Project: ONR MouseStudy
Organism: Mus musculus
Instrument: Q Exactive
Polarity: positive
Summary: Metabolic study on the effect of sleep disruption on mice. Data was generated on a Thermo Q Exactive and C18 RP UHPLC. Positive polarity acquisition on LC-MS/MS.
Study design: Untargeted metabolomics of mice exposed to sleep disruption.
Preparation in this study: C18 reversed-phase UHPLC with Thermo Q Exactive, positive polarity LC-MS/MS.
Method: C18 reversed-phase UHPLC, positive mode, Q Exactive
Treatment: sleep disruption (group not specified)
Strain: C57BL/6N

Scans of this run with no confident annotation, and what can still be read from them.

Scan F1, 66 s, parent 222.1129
58.0656 : 36.1 C3H8N+ (loss of C9H8O3); 84.0810 : 12.4 C5H10N+ (loss of C7H6O3); 91.0542 : 13.3 C7H7+ (loss of C5H9NO3); 101.0596 : 21.6 C5H9O2+ (loss of C7H7NO); 119.0491 : 39.6 C8H7O+ (loss of C4H9NO2); 122.0965 : 42.1 C8H12N+ (loss of C4H4O3); 135.0442 : 12.6 C8H7O2+ (loss of C4H9NO); 163.0387 : 12.3 C9H7O3+ (loss of C3H9N); 178.1227 : 35.8 C11H16NO+ (loss of CO2); 222.1128 : 100.0 precursor
Annotation: Ion formula C12H16NO3+; adduct and structure open. A better scan would help confirm this.

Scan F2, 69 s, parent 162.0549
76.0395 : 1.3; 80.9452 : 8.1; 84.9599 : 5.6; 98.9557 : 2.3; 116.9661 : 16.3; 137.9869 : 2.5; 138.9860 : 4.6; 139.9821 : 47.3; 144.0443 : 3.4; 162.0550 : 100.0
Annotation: Likely magnesium adduct ion: MgC3H12N3OS+.

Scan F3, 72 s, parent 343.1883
70.0654 : 100.0 C4H8N+; 72.0811 : 73.5 C4H10N+; 84.0809 : 74.6 C5H10N+; 86.0966 : 80.2 C5H12N+; 110.0711 : 69.5 C5H8N3+; 116.0704 : 48.2 C5H10NO2+; 136.0753 : 31.6 C8H10NO+; 156.0766 : 52.9 C6H10N3O2+ (loss of C11H13N3); 298.1753 : 41.7; 343.1889 : 81.8 precursor
Annotation: C17H23N6O2+; most likely C17H22N6O2 as [M+H]+. No structure assigned. A better scan would help confirm this.
Ranked candidates for C17H22N6O2 [M+H]+: NC(N)=NCCCC1NC(=O)C(Cc2c[nH]c3ccccc23)NC1=O: 40%; other: 60%

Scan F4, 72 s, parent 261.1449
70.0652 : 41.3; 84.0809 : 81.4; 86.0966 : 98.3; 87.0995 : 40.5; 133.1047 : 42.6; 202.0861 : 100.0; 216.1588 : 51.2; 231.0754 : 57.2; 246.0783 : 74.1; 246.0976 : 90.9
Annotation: Ion formula C11H21N2O5+; adduct and structure open. A better scan would help confirm this.

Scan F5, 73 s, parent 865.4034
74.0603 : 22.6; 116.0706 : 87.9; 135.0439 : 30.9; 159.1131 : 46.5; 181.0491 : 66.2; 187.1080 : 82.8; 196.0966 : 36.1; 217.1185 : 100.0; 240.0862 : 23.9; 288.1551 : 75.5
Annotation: By mass alone: 116.0706 C5H10NO2+, 74.0603 C3H8NO+. Formula: undetermined. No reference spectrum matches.

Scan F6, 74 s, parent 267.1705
70.0654 : 29.9 C4H8N+ (loss of C10H15NO3); 84.0809 : 37.4 C5H10N+ (loss of C9H13NO3); 86.0964 : 7.4 C5H12N+ (loss of C9H11NO3); 113.9636 : 16.0; 120.0807 : 12.5 C8H10N+ (loss of C6H13NO3); 122.0712 : 13.9; 209.1286 : 85.5 C11H17N2O2+ (loss of C3H6O); 226.1550 : 22.8; 239.0220 : 33.2; 267.1699 : 100.0 precursor
Annotation: Best ion formula, uncertain: C14H23N2O3+.

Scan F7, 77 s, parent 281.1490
70.0290 : 15.7 C3H4NO+; 84.0808 : 15.3 C5H10N+ (loss of C9H11NO4); 86.0965 : 32.4 C5H12N+ (loss of C9H9NO4); 87.0440 : 16.0 C4H7O2+ (loss of C10H14N2O2); 120.0808 : 65.5 C8H10N+ (loss of C6H11NO4); 166.0862 : 30.3 C9H12NO2+ (loss of C5H9NO2); 195.1129 : 28.6 C10H15N2O2+ (loss of C4H6O2); 235.1076 : 27.8 C12H15N2O3+ (loss of C2H6O); 246.0760 : 17.1; 281.1493 : 100.0 precursor
Annotation: Best ion formula, uncertain: C14H21N2O4+.

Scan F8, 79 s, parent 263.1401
70.0654 : 100.0 C4H8N+ (loss of C10H11NO3); 84.0446 : 4.6 C4H6NO+ (loss of C10H13NO2); 84.0810 : 7.9 C5H10N+ (loss of C9H9NO3); 86.0965 : 21.0 C5H12N+ (loss of C9H7NO3); 130.0860 : 4.7 C6H12NO2+ (loss of C8H7NO); 239.0224 : 4.2; 240.0181 : 11.2; 246.0760 : 4.6; 258.0280 : 8.9; 263.1395 : 30.4 precursor
Annotation: C14H19N2O3+; most likely C14H18N2O3 as [M+H]+. No structure assigned.

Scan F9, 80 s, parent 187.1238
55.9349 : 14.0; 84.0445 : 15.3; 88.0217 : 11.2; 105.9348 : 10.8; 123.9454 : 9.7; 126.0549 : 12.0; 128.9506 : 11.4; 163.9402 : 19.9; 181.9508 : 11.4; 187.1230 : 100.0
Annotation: Best ion formula, uncertain: C12H15N2+. The call may need more than this one scan. Much of the strong signal is not assigned to this ion.

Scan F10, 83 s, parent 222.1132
58.0656 : 44.5 C3H8N+ (loss of C9H8O3); 108.0444 : 46.2 C6H6NO+ (loss of C6H10O2); 119.0492 : 50.0 C8H7O+ (loss of C4H9NO2); 122.0964 : 60.0 C8H12N+ (loss of C4H4O3); 135.0442 : 17.5 C8H7O2+ (loss of C4H9NO); 163.0387 : 18.1 C9H7O3+ (loss of C3H9N); 163.0753 : 18.3 C10H11O2+ (loss of C2H5NO); 178.1229 : 41.1 C11H16NO+ (loss of CO2); 194.0567 : 26.7; 222.1131 : 100.0 precursor
Annotation: Ion formula C12H16NO3+; adduct and structure open. A better scan would help confirm this.

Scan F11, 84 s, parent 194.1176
58.0657 : 18.9 C3H8N+ (loss of C8H8O2); 84.0810 : 4.8 C5H10N+ (loss of C6H6O2); 89.0595 : 4.1; 135.0441 : 50.8 C8H7O2+ (loss of C3H9N); 136.0477 : 4.7; 139.1230 : 5.7; 149.0600 : 3.7 C9H9O2+ (loss of C2H7N); 167.1179 : 3.5; 177.0543 : 5.5; 194.1176 : 100.0 precursor
Annotation: C11H16NO2+; most likely C11H15NO2 as [M+H]+. No structure assigned.

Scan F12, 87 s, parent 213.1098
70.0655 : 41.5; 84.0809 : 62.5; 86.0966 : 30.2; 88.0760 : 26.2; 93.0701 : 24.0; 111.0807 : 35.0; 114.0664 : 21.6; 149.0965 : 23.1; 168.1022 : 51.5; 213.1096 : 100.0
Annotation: By mass alone: 88.0760 C4H10NO+, 84.0809 C5H10N+, 70.0655 C4H8N+. Formula: undetermined. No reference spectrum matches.

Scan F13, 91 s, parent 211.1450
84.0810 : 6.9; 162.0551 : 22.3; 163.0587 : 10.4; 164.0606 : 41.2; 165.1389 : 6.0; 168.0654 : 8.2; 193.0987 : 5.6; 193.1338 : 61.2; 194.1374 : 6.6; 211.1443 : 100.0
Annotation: Ion formula C11H19N2O2+; adduct and structure open. A better scan would help confirm this.

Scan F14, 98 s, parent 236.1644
55.0547 : 10.8 C4H7+ (loss of C10H15NO2); 84.0809 : 18.8 C5H10N+ (loss of C9H12O2); 86.0966 : 11.5 C5H12N+ (loss of C9H10O2); 101.0598 : 19.2 C5H9O2+ (loss of C9H13N); 120.0808 : 21.1 C8H10N+ (loss of C6H12O2); 125.0234 : 8.6; 136.1122 : 47.8 C9H14N+ (loss of C5H8O2); 137.1071 : 10.0; 217.0726 : 9.8; 236.1645 : 100.0 precursor
Annotation: C14H22NO2+; most likely C14H21NO2 as [M+H]+. No structure assigned.

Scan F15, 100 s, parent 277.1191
84.0809 : 30.5 C5H10N+ (loss of C9H7NO4); 86.0966 : 25.0 C5H12N+ (loss of C9H5NO4); 116.0341 : 20.3 C4H6NO3+ (loss of C10H11NO); 144.0808 : 30.6 C10H10N+ (loss of C4H7NO4); 156.0809 : 21.4 C11H10N+ (loss of C3H7NO4); 186.0914 : 100.0 C12H12NO+ (loss of C2H5NO3); 188.0703 : 21.9 C11H10NO2+ (loss of C3H7NO2); 229.0975 : 22.5 C13H13N2O2+ (loss of CH4O2); 230.0811 : 36.0 C13H12NO3+ (loss of CH5NO); 277.1183 : 57.1 precursor
Annotation: C14H17N2O4+; most likely C14H16N2O4 as [M+H]+. No structure assigned.

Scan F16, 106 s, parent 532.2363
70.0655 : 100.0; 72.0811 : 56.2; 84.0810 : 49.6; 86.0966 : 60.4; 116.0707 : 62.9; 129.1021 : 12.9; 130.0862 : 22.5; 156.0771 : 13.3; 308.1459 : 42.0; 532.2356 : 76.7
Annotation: By mass alone: 116.0707 C5H10NO2+, 86.0966 C5H12N+, 84.0810 C5H10N+, 72.0811 C4H10N+, 70.0655 C4H8N+. Candidate ion formulas, none certain: C19H38N3O14+ 0.10. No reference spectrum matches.

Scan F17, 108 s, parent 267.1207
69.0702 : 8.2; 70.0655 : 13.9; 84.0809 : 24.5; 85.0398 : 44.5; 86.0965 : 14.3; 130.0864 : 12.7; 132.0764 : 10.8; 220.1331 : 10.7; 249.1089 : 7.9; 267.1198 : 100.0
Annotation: By mass alone: 130.0864 C6H12NO2+, 86.0965 C5H12N+, 85.0398 C3H5N2O+, 84.0809 C5H10N+, 70.0655 C4H8N+, 69.0702 C5H9+. Candidate ion formulas, none certain: C10H15N6O3+ 0.40. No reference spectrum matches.

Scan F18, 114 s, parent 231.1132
130.0652 : 16.3 C9H8N+ (loss of C4H7NO2); 146.0603 : 11.8 C9H8NO+ (loss of C4H7NO); 158.0966 : 100.0 C11H12N+ (loss of C2H3NO2); 159.1004 : 11.9; 168.0808 : 17.2 C12H10N+ (loss of CH5NO2); 168.1384 : 37.1; 186.1490 : 36.6; 188.0706 : 29.4 C11H10NO2+ (loss of C2H5N); 214.0863 : 25.3 C13H12NO2+ (loss of NH3); 231.1127 : 17.8 precursor
Annotation: [M+H]+ of C13H14N2O2; best candidate, uncertain: Tetrahydroharman-3-carboxylic acid, CC1NC(C(=O)O)Cc2c1[nH]c1ccccc21.
Ranked candidates for C13H14N2O2 [M+H]+: Tetrahydroharman-3-carboxylic acid, CC1NC(C(=O)O)Cc2c1[nH]c1ccccc21: 63%; other: 37%

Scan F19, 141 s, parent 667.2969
70.0654 : 22.1 C4H8N+; 124.0756 : 21.7 C7H10NO+; 136.0757 : 19.1 C8H10NO+; 140.0704 : 43.9 C7H10NO2+; 142.0863 : 100.0 C7H12NO2+; 164.0705 : 45.2 C9H10NO2+; 182.0811 : 51.8 C9H12NO3+; 204.0654 : 33.8 C11H10NO3+; 313.1174 : 27.6 C17H17N2O4+; 345.1441 : 21.1 C18H21N2O5+
Annotation: Best ion formula, uncertain: C34H43N4O10+.

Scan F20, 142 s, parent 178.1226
58.0656 : 21.3 C3H8N+ (loss of C8H8O); 89.0385 : 3.5 C7H5+ (loss of C4H11NO); 91.0542 : 13.0 C7H7+ (loss of C4H9NO); 117.0335 : 14.6; 119.0492 : 48.4 C8H7O+ (loss of C3H9N); 120.0525 : 5.1; 145.0284 : 40.7; 146.0316 : 6.4; 149.0598 : 6.2; 178.1227 : 100.0 precursor
Annotation: C11H16NO+; most likely C11H16NO as [M]+. No structure assigned.
Ranked candidates for C11H16NO [M]+: (3-formylphenyl)methyl-trimethylazanium, C[N+](C)(C)Cc1cccc(C=O)c1: 28%; trimethyl(phenacyl)azanium, C[N+](C)(C)CC(=O)c1ccccc1: 17%; (2-formylphenyl)methyl-trimethylazanium, C[N+](C)(C)Cc1ccccc1C=O: 10%; (4-formylphenyl)methyl-trimethylazanium, C[N+](C)(C)Cc1ccc(C=O)cc1: 4%; other: 41%

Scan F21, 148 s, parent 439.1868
72.0810 : 64.6 C4H10N+; 147.0440 : 70.0 C9H7O2+; 201.0544 : 100.0 C12H9O3+; 204.1020 : 63.1 C12H14NO2+; 256.0602 : 67.6 C14H10NO4+ (loss of C10H17NO2); 292.2013 : 35.0; 298.1064 : 23.0 C17H16NO4+ (loss of C7H11NO2); 323.0909 : 53.6 C19H15O5+ (loss of C5H12N2O); 422.1595 : 41.9 C24H24NO6+ (loss of NH3); 439.1865 : 81.7 precursor
Annotation: C24H27N2O6+; most likely C24H26N2O6 as [M+H]+. No structure assigned.

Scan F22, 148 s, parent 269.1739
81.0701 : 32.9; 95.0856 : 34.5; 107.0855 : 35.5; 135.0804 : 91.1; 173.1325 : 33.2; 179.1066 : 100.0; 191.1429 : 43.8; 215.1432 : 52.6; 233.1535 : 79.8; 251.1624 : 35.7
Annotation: Neutral losses: 2 H2O to 233.1535, 3 H2O to 215.1432. By mass alone: 107.0855 C8H11+, 95.0856 C7H11+, 81.0701 C6H9+. Formula: undetermined. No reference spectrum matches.

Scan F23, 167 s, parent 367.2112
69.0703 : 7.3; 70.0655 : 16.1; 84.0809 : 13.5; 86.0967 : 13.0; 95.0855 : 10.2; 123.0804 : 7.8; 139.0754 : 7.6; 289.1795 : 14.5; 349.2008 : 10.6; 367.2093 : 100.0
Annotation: Neutral losses: H2O to 349.2008. By mass alone: 95.0855 C7H11+, 86.0967 C5H12N+, 84.0809 C5H10N+, 70.0655 C4H8N+, 69.0703 C5H9+. Candidate ion formulas, none certain: C21H27N4O2+ 0.27. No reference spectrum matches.

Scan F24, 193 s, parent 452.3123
81.0701 : 9.8 C6H9+; 84.0809 : 45.5 C5H10N+; 95.0855 : 11.3 C7H11+; 107.0855 : 8.3 C8H11+; 109.1011 : 8.5 C8H13+; 110.0713 : 80.3 C5H8N3+; 156.0769 : 78.0 C6H10N3O2+; 389.2799 : 8.6 C23H37N2O3+ (loss of CH5NO2); 435.2855 : 31.6 C24H39N2O5+ (loss of NH3); 452.3126 : 100.0 precursor
Annotation: C24H42N3O5+; most likely C24H41N3O5 as [M+H]+. No structure assigned. A better scan would help confirm this.

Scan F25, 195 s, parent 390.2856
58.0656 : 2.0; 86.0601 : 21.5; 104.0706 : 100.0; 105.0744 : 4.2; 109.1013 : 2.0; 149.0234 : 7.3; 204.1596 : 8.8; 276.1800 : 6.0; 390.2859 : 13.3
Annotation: Candidate ion formulas, none certain: C20H40NO6+ 0.62. Under C20H40NO6+: fragments: 276.1800 C13H26NO5+, 204.1596 C10H22NO3+, 149.0234 C8H5O3+. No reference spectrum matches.

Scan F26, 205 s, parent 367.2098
211.1119 : 14.7; 267.1741 : 54.7 C19H23O+ (loss of CH8O5); 268.1777 : 18.6; 285.1847 : 18.2 C19H25O2+ (loss of CH6O4); 286.1880 : 7.4; 313.1789 : 11.1 C20H25O3+ (loss of 3 H2O); 331.1900 : 29.0 C20H27O4+ (loss of 2 H2O); 332.1923 : 8.8; 349.1997 : 6.5 C20H29O5+ (loss of H2O); 367.2095 : 100.0 precursor
Annotation: Ion formula C20H31O6+; adduct and structure open. A better scan would help confirm this.

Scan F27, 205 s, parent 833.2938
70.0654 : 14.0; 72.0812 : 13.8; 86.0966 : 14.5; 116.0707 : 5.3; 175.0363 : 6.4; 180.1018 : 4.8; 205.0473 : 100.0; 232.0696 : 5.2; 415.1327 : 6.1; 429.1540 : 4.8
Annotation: By mass alone: 116.0707 C5H10NO2+, 86.0966 C5H12N+, 72.0812 C4H10N+, 70.0654 C4H8N+. Formula: undetermined. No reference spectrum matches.

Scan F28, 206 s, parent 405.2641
81.0701 : 29.0 C6H9+; 95.0856 : 35.9 C7H11+; 209.1330 : 23.0 C16H17+ (loss of C8H20O5); 333.2208 : 36.3 C24H29O+ (loss of H8O4); 351.2323 : 83.7 C24H31O2+ (loss of 3 H2O); 352.2351 : 27.0; 369.2427 : 100.0 C24H33O3+ (loss of 2 H2O); 370.2456 : 28.2; 387.2540 : 60.1 C24H35O4+ (loss of H2O); 405.2684 : 30.9
Annotation: C24H37O5+; most likely C24H36O5 as [M+H]+. No structure assigned. Likely class: Steroids and steroid derivatives.
Ranked candidates for C24H36O5 [M+H]+: 6,7-diketolithocholic acid, CC(CCC(=O)O)C1CCC2C3C(=O)C(=O)C4CC(O)CCC4(C)C3CCC12C: 5%; 3alpha,12alpha-Dihydroxy-6-oxo-5beta-chol-7-en-24-oic Acid, CC(CCC(=O)O)C1CCC2C3=CC(=O)C4CC(O)CCC4(C)C3CC(O)C21C: 4%; 2beta,3beta-Dihydroxy-6-oxo-5alpha-chol-7-en-24-oic acid, CC(CCC(=O)O)C1CCC2C3=CC(=O)C4CC(O)C(O)CC4(C)C3CCC21C: 3%; other: 88%

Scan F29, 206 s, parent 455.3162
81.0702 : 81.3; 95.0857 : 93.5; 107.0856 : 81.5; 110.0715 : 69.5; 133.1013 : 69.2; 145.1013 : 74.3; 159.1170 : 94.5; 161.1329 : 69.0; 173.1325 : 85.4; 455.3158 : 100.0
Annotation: By mass alone: 173.1325 C13H17+, 161.1329 C12H17+, 159.1170 C12H15+, 145.1013 C11H13+, 133.1013 C10H13+, 107.0856 C8H11+, 95.0857 C7H11+, 81.0702 C6H9+. Formula: undetermined. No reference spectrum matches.

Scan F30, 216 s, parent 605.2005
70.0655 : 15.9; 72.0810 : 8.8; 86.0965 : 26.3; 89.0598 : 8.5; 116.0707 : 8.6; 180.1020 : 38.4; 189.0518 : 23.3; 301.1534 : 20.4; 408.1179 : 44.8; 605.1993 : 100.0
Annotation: By mass alone: 116.0707 C5H10NO2+, 89.0598 C4H9O2+, 86.0965 C5H12N+, 72.0810 C4H10N+, 70.0655 C4H8N+. Formula: undetermined. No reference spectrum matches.

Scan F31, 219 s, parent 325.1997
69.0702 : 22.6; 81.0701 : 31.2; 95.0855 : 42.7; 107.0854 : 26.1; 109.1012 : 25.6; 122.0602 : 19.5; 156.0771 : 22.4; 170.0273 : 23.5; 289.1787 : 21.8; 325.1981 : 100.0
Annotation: Neutral losses: 2 H2O to 289.1787. By mass alone: 122.0602 C7H8NO+, 109.1012 C8H13+, 107.0854 C8H11+, 95.0855 C7H11+, 81.0701 C6H9+, 69.0702 C5H9+. Formula: undetermined. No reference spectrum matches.

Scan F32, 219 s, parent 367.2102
81.0701 : 13.4 C6H9+; 95.0856 : 12.5 C7H11+; 107.0856 : 19.3 C8H11+; 116.0706 : 15.7; 157.0973 : 14.8; 167.1068 : 22.4 C10H15O2+; 225.1604 : 16.2; 275.2003 : 17.9 C18H27O2+ (loss of C2H4O4); 349.1993 : 12.0 C20H29O5+ (loss of H2O); 367.2090 : 100.0 precursor
Annotation: Best ion formula, uncertain: C20H31O6+.

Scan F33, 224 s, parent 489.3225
95.0855 : 72.4 C7H11+; 119.0854 : 82.0 C9H11+; 121.1011 : 65.3; 133.1011 : 75.4 C10H13+; 144.0656 : 100.0; 145.1011 : 76.1 C11H13+; 159.1168 : 84.0 C12H15+; 173.1324 : 86.9 C13H17+; 175.1481 : 71.8 C13H19+; 187.1481 : 72.9 C14H19+
Annotation: Ion formula C29H45O6+; adduct and structure open.
Ranked candidates for C29H44O6 [M+H]+: CC1(C)CCC2(C(=O)O)CCC3=C(CCC4C3(C)CCC3C4(C)CC(O)C(O)C3(C)C(=O)O)C2C1: 21%; other: 79%

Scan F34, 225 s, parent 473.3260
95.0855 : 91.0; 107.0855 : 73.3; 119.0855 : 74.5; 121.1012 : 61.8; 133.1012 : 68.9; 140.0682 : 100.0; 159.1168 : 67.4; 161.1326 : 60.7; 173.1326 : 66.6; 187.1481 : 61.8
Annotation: By mass alone: 173.1326 C13H17+, 161.1326 C12H17+, 159.1168 C12H15+, 133.1012 C10H13+, 119.0855 C9H11+, 107.0855 C8H11+, 95.0855 C7H11+. Formula: undetermined. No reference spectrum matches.
